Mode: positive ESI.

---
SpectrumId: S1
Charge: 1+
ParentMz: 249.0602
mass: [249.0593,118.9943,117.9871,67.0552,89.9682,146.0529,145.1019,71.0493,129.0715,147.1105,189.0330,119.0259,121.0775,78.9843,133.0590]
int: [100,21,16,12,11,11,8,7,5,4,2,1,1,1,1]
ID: Fragments with one fitting formula: 145.1019 C11H13+, 67.0552 C5H7+.

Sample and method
Species: Homo sapiens
Acquired on: 6545 Q-TOF LC/MS
Data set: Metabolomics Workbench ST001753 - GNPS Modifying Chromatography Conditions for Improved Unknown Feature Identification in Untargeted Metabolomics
Tags: GNPS
Accession: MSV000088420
